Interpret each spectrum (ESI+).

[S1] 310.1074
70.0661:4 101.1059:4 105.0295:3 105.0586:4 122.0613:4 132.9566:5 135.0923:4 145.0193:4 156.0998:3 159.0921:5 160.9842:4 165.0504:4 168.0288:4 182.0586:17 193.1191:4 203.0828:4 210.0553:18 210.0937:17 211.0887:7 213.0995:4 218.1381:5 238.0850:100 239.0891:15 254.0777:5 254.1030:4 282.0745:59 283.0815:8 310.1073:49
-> Best ion formula, uncertain: C18H16NO4+. (p = 0.58). RT = 2.7 min.
Peak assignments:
  168.0288 = C7H6NO4+ (C11H10 lost)
  182.0586 = C12H8NO+ (C6H8O3 lost)
  210.0553 = C13H8NO2+ (C5H8O2 lost)
  238.0850 = C15H12NO2+ (C3H4O2 lost)
  282.0745 = C16H12NO4+ (C2H4 lost)
  310.1073 = C18H16NO4+ (precursor)

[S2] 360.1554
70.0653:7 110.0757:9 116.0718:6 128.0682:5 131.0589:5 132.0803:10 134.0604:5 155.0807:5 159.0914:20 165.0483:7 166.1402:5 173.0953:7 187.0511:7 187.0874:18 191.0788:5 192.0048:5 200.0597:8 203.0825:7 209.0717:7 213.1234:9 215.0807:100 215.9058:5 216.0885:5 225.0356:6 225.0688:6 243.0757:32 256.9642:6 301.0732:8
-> By mass alone: 159.0914 C10H11N2+, 132.0803 C9H10N+, 70.0653 C4H8N+. RT = 2.6 min

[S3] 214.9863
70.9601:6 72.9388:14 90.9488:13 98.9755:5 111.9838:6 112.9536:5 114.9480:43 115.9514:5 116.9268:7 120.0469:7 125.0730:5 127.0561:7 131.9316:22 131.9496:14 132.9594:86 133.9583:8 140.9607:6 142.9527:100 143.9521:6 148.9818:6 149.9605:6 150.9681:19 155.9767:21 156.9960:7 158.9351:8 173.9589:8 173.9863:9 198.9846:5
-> Reads as inorganic or metal-containing ion. (p = 0.80). RT = 1.1 min

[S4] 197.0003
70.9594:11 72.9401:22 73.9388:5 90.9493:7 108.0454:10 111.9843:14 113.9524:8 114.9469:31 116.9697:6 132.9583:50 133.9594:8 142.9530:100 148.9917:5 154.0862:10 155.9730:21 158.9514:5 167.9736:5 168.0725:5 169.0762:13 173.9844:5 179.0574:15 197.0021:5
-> Reads as inorganic or metal-containing ion. (p = 0.80). RT = 1.5 min

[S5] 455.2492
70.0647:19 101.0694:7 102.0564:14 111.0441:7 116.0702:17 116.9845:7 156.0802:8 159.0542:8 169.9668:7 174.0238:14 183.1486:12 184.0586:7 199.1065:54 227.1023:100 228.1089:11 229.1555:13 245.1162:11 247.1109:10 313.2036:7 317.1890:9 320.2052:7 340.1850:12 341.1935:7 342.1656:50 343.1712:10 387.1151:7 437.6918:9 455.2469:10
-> Ion C21H35N4O7+, likely [M+H]+ of C21H34N4O7; structure open. This scan alone may not settle the call. (p = 0.87). RT = 2.4 min.
Ranked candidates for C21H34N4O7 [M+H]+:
  CCC(C)C(N)C(=O)N1CCCC1C(=O)NC(CCC(=O)O)C(=O)N1CCCC1C(=O)O (in silico) 0.07
  CC(C)CC(N)C(=O)N1CCCC1C(=O)NC(CCC(=O)O)C(=O)N1CCCC1C(=O)O (in silico) 0.03
  other 0.90
Peak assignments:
  70.0647 = C4H8N+
  111.0441 = C6H7O2+
  116.0702 = C5H10NO2+
  156.0802 = C11H10N+
  159.0542 = C9H7N2O+
  183.1486 = C10H19N2O+
  199.1065 = C9H15N2O3+
  227.1023 = C10H15N2O4+
  228.1089 = C10H16N2O4+•
  229.1555 = C14H19N3+•
  245.1162 = C15H17O3+
  247.1109 = C18H15O+
  320.2052 = C15H30NO6+ (C6H5N3O lost)
  340.1850 = C16H26N3O5+ (C5H9NO2 lost)
  342.1656 = C15H24N3O6+ (C6H11NO lost)
  455.2469 = C21H35N4O7+ (precursor)

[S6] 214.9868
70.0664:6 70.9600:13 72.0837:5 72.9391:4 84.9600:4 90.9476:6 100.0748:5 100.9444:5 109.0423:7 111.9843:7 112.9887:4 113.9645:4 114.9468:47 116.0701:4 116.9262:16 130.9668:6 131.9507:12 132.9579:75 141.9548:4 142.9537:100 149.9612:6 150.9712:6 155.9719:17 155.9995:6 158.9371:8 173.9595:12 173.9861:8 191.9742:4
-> Reads as inorganic or metal-containing ion. (p = 0.80). RT = 0.7 min

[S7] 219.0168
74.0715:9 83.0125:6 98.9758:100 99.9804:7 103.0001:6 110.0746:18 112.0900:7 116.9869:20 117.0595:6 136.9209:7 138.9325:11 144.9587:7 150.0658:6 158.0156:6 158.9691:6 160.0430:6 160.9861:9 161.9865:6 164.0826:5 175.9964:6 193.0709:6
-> Reads as inorganic or metal-containing ion. This scan alone may not settle the call. (p = 0.78). RT = 2.4 min

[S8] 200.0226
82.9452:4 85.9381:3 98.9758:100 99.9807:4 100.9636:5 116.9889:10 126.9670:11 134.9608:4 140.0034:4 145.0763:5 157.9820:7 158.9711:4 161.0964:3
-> Reads as inorganic or metal-containing ion. (p = 0.80). RT = 0.8 min

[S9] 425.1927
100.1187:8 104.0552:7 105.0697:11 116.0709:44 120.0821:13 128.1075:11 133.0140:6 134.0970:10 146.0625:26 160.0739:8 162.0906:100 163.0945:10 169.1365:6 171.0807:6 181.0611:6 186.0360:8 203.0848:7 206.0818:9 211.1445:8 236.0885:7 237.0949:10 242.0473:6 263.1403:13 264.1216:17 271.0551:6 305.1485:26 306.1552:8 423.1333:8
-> Best ion formula, uncertain: C20H29N2O8+. This scan alone may not settle the call. (p = 0.63). RT = 2.9 min.
Peak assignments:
  105.0697 = C8H9+
  116.0709 = C5H10NO2+
  128.1075 = C7H14NO+
  134.0970 = C9H12N+
  162.0906 = C10H12NO+
  171.0807 = C12H11O+
  181.0611 = C8H9N2O3+
  203.0848 = C16H11+
  211.1445 = C11H19N2O2+
  237.0949 = C9H17O7+ (C11H12N2O lost)
  264.1216 = C14H18NO4+ (C6H11NO4 lost)
  271.0551 = C10H11N2O7+ (C10H18O lost)
  305.1485 = C16H21N2O4+ (C4H8O4 lost)
  306.1552 = C13H24NO7+ (C7H5NO lost)

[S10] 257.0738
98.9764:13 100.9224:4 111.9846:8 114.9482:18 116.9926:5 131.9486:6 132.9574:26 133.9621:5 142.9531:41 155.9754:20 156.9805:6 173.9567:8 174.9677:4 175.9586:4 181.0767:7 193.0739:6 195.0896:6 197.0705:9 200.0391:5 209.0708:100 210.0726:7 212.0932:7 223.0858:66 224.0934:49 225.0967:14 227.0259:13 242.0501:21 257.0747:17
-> Formula candidates: C14H13N2OS+ 0.30. Precursor loses H2S to 223.0858, CH4S to 209.0708. RT = 2.8 min

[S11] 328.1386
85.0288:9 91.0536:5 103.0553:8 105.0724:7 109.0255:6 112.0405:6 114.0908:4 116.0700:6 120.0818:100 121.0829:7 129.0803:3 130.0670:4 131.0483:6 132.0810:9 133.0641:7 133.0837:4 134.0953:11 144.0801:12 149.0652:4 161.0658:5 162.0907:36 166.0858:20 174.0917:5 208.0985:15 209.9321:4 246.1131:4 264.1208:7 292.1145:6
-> Ion C15H22NO7+, likely [M+H]+ of C15H21NO7; structure open. RT = 1.5 min

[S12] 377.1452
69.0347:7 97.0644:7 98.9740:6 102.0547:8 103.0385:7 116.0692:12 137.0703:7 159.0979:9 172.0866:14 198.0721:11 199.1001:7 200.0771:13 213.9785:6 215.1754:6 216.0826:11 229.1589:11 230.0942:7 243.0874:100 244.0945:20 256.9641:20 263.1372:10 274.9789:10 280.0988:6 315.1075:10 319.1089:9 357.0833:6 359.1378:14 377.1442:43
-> Tentatively Riboflavin, Cc1cc2nc3c(=O)[nH]c(=O)nc-3n(CC(O)C(O)C(O)CO)c2cc1C (C17H20N4O6, [M+H]+). Likely class: Pteridines and derivatives. (p = 0.58). RT = 2.7 min.
Ranked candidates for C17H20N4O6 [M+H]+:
  Riboflavin, Cc1cc2nc3c(=O)[nH]c(=O)nc-3n(CC(O)C(O)C(O)CO)c2cc1C 0.58
  Cc1ccc2c(nc3c(=O)[nH]c(=O)nc-3n2CC(O)C(O)C(O)CO)c1C 0.06
  other 0.36
Peak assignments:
  97.0644 = C6H9O+
  102.0547 = C4H8NO2+
  103.0385 = C4H7O3+
  137.0703 = C7H9N2O+
  172.0866 = C10H10N3+
  198.0721 = C4H12N3O6+ (C13H9N lost)
  243.0874 = C12H11N4O2+ (C5H10O4 lost)
  263.1372 = C14H19N2O3+ (C3H2N2O3 lost)
  315.1075 = C15H15N4O4+ (C2H6O2 lost)
  377.1442 = C17H21N4O6+ (precursor)

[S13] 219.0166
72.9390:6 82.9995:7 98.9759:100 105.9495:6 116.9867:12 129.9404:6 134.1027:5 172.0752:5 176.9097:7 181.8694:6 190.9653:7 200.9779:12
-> Reads as inorganic or metal-containing ion. (p = 0.65). RT = 2.0 min

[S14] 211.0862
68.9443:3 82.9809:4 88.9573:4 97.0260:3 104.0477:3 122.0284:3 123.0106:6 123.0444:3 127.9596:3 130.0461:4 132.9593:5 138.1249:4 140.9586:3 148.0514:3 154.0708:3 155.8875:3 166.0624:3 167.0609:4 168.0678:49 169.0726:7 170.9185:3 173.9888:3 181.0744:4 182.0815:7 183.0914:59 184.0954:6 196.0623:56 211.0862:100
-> [M+H]+ of C13H10N2O, probably Pyocyanin, C[n+]1c2ccccc2nc2c([O-])cccc21. This scan alone may not settle the call. (p = 0.70). RT = 1.1 min.
Ranked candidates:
  Pyocyanin, C[n+]1c2ccccc2nc2c([O-])cccc21 as [M+H]+ 0.70
  C[n+]1c2ccccc2nc2cc(O)ccc21 as [M]+ 0.08
  other 0.22
Peak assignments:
  168.0678 = C11H8N2+•
  183.0914 = C12H11N2+ (CO lost)
  196.0623 = C12H8N2O+•
  211.0862 = C13H11N2O+ (precursor)

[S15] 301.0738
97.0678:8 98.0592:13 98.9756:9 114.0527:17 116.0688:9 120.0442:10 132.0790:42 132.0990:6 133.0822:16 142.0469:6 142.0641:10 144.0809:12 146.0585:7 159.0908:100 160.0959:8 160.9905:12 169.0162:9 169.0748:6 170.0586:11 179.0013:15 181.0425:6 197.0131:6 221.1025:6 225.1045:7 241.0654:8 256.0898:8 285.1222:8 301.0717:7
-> By mass alone: 159.0908 C10H11N2+, 144.0809 C10H10N+, 142.0641 C10H8N+. RT = 2.6 min

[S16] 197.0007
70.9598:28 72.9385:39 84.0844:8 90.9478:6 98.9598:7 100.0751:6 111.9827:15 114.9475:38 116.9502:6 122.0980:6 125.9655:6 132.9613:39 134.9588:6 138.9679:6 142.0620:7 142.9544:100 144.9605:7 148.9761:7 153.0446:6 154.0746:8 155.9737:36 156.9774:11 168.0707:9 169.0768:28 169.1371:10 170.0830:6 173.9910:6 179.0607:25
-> Reads as inorganic or metal-containing ion. (p = 0.80). RT = 1.1 min

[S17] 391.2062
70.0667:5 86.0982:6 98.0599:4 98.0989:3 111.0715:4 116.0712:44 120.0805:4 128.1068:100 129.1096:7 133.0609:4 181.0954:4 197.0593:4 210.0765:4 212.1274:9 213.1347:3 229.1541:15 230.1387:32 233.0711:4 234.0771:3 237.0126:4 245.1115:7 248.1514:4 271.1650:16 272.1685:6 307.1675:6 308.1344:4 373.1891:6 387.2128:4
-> Ion C17H31N2O8+, likely [M+H]+ of C17H30N2O8; structure open. Likely class: Carboxylic acids and derivatives. This scan alone may not settle the call. (p = 0.90). RT = 2.3 min.
Peak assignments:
  116.0712 = C5H10NO2+
  128.1068 = C7H14NO+
  212.1274 = C11H18NO3+ (C6H13NO5 lost)
  229.1541 = C11H21N2O3+ (C6H10O5 lost)
  230.1387 = C11H20NO4+ (C6H11NO4 lost)
  245.1115 = C10H17N2O5+ (C7H14O3 lost)
  271.1650 = C13H23N2O4+ (C4H8O4 lost)

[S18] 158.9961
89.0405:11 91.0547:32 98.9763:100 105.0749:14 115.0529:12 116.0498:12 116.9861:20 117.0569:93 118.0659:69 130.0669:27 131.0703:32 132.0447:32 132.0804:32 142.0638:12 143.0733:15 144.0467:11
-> Likely iron adduct ion: FeC2H7N4O+. (p = 0.79). RT = 2.4 min

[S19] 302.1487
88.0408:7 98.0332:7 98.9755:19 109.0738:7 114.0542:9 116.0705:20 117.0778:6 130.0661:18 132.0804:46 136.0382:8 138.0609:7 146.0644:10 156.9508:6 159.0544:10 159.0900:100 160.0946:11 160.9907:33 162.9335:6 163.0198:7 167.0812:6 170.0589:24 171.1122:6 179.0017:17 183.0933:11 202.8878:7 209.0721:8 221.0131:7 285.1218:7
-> Ion formula C16H20N3O3+; adduct and structure open. RT = 2.7 min

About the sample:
Organism: Pseudomonas aeruginosa
Instrument: impact
Porcine gastric mucin % w/v: 0.5
Time: 72 h
Strain: PAO1
Setting: static 24-well plate, 37 C
Medium: SCFM2 artificial sputum medium
Title: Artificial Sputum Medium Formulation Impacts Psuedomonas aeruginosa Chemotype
